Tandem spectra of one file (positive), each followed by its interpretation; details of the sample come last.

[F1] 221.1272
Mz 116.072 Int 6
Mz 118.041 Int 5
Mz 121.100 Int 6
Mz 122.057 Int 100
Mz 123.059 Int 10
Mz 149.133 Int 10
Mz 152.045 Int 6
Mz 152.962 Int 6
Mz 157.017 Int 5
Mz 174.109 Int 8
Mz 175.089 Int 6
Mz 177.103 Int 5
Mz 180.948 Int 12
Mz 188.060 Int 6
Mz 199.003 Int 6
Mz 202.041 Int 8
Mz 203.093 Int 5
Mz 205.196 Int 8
The ion is C10H18N2NaO2+. This scan alone may not settle the call. Estimated probability 0.93. RT 0.6 min.
Peaks:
- 121.100 C9H13+
- 122.057 C5H9NNaO+

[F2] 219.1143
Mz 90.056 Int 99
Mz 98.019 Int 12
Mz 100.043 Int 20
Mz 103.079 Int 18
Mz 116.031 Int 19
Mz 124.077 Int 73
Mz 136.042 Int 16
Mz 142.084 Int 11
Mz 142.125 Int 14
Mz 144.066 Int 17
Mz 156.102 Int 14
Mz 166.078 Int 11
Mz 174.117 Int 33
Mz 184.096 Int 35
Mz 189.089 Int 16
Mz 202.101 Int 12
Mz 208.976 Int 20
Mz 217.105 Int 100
Ion formula probably C12H15N2O2+. This scan alone may not settle the call. RT 0.9 min.

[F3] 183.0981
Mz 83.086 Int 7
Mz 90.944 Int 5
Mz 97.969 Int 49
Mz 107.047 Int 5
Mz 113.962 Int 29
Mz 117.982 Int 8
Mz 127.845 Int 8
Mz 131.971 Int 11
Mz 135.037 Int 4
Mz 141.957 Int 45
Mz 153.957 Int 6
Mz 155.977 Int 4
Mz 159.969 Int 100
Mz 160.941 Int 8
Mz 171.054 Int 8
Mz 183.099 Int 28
Reads as inorganic or metal-containing ion. Estimated probability 0.80. RT 1.4 min.

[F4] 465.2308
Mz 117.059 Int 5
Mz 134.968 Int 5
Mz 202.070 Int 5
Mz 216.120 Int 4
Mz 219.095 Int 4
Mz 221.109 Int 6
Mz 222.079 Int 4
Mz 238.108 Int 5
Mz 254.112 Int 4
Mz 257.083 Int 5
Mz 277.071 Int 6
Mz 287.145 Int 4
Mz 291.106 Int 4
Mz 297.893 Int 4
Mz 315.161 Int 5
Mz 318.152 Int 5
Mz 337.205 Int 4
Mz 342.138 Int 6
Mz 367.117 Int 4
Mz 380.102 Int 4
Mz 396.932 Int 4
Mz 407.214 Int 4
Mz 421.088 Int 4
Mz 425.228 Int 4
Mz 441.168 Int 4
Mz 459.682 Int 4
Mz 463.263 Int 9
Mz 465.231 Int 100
Ion formula probably C19H38NaO11+. This ion alone may not settle the call. RT 2.9 min.

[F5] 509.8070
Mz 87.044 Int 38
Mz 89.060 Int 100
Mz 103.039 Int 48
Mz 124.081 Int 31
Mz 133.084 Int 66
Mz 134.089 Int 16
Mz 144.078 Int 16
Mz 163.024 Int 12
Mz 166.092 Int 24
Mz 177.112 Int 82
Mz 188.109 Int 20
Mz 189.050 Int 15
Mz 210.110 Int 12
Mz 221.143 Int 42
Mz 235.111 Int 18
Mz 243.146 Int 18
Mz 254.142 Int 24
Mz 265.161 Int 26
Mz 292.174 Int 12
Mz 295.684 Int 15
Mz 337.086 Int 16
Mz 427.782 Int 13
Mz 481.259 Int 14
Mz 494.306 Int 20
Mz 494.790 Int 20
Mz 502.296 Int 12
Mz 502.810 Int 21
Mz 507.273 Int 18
Low-mass fragments fit 103.039 C4H7O3+, 89.060 C4H9O2+, 87.044 C4H7O2+. Possible markers: 89.060 (polyethylene glycol unit). No confident formula. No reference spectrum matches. RT 3.4 min.

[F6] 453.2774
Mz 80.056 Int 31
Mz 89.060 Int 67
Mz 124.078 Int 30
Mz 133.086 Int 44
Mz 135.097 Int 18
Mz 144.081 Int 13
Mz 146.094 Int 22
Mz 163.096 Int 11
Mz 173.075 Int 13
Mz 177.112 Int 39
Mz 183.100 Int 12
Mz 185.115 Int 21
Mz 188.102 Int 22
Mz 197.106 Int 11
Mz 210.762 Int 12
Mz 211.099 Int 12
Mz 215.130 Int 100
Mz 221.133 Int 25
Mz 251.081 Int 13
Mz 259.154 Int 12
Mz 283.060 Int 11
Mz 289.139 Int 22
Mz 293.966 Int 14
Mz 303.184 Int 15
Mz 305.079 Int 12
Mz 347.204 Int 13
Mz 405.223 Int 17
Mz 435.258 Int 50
Low-mass fragments fit 144.081 C10H10N+, 133.086 C6H13O3+, 89.060 C4H9O2+. Possible markers: 133.086 (polyethylene glycol unit), 89.060 (polyethylene glycol unit). No confident formula. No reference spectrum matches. RT 3.7 min.

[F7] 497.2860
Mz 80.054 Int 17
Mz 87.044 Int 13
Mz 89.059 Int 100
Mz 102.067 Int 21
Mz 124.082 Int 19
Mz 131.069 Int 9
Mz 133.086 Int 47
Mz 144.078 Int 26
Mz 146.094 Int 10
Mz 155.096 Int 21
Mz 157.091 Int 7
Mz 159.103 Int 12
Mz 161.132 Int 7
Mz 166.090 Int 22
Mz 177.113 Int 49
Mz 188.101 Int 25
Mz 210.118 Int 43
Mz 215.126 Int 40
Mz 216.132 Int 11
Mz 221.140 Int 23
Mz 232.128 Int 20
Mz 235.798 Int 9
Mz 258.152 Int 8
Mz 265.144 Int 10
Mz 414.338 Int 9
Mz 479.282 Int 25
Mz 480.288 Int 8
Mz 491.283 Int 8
Low-mass fragments fit 161.132 C12H17+, 133.086 C6H13O3+, 89.059 C4H9O2+, 87.044 C4H7O2+. Possible markers: 133.086 (polyethylene glycol unit), 89.059 (polyethylene glycol unit). No confident formula. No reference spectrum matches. RT 3.7 min.

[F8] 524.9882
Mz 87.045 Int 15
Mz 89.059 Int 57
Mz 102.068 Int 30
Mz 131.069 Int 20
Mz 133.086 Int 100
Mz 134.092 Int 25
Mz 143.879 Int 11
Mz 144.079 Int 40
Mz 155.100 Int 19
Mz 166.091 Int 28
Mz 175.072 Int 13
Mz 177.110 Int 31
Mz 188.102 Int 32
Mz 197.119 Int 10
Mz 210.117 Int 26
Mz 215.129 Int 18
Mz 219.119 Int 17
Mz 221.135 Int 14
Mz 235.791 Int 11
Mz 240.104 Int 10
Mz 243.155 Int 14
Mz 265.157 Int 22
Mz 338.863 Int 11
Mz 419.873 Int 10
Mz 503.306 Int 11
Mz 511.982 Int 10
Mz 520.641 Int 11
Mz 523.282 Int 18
Low-mass fragments fit 89.059 C4H9O2+, 87.045 C4H7O2+. Possible markers: 89.059 (polyethylene glycol unit). No confident formula. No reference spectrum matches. RT 3.8 min.

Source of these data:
Source: Homo sapiens
Mass spectrometer: maXis
Study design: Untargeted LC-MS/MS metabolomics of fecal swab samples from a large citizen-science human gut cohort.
Material: feces
Extract: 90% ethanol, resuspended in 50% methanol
Project: AmericanGut3K dataset
